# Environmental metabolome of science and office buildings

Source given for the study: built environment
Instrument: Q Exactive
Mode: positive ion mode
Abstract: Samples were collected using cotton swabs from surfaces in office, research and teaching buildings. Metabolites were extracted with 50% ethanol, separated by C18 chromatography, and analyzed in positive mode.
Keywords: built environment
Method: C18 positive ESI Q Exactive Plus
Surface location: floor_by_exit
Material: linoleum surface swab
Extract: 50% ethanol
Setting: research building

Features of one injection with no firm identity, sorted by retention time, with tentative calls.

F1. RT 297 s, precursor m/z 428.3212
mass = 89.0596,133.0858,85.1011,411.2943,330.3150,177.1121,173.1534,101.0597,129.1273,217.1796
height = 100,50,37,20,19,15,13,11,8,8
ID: Best ion formula, uncertain: C20H46NO8+. The call may need more than this one scan.

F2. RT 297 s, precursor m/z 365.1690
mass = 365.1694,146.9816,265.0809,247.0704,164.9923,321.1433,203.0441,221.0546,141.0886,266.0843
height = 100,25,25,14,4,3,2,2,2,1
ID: [M+Na]+ of C14H31O7P, probably bis(2-butoxyethyl) 2-hydroxyethyl phosphate, CCCCOCCOP(=O)(OCCO)OCCOCCCC. Class: Organic phosphoric acids and derivatives.
Candidates for C14H31O7P [M+Na]+, with the chance of each: bis(2-butoxyethyl) 2-hydroxyethyl phosphate, CCCCOCCOP(=O)(OCCO)OCCOCCCC (0.74); none of these (0.26)

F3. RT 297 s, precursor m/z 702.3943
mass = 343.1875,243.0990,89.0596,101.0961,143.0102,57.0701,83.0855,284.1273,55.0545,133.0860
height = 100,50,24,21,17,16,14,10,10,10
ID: C28H66NO14P2+; most likely C14H31O7P as [2M+NH4]+. No structure assigned. Another ion of the same compound would help confirm this.

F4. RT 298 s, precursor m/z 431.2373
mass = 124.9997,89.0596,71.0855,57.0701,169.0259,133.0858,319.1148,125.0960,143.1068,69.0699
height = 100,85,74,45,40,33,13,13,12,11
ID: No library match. Formula: undetermined. By mass alone: 143.1068 C8H15O2+, 125.0960 C8H13O+, 89.0596 C4H9O2+, 71.0855 C5H11+, 69.0699 C5H9+, 57.0701 C4H9+. Possible markers: 89.0596 (polyethylene glycol unit).

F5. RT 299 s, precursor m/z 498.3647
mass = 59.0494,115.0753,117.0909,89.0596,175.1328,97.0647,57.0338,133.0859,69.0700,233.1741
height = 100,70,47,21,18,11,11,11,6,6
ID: C24H52NO9+; most likely C24H48O9 as [M+NH4]+. No structure assigned. Class: Organooxygen compounds.

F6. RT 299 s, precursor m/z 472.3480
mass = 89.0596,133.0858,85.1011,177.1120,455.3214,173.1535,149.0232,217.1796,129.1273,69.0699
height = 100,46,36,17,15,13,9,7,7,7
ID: [M+NH4]+ of C22H46O9; best candidate, uncertain: CCCCCCOCCOCCOCCOCCOCCOCCOCCOCCO. Class: Organooxygen compounds.
Candidates for C22H46O9 [M+NH4]+, with the chance of each: CCCCCCOCCOCCOCCOCCOCCOCCOCCOCCO (0.57); CCC(C)CCOCCOCCOCCOCCOCCOCCOCCOCCO (0.08); none of these (0.35)

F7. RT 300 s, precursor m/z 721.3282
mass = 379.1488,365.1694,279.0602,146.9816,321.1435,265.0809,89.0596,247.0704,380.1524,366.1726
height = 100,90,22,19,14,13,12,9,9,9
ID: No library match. Formula: undetermined. By mass alone: 89.0596 C4H9O2+.

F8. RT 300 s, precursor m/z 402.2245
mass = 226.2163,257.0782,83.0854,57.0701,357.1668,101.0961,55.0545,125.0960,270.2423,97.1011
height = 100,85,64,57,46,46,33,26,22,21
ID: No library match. Candidate ion formulas, none certain: C21H33NNaO5+, score 0.09. Neutral losses: C2H7N to 357.1668. By mass alone: 125.0960 C8H13O+, 101.0961 C6H13O+, 97.1011 C7H13+, 83.0854 C6H11+, 57.0701 C4H9+, 55.0545 C4H7+.
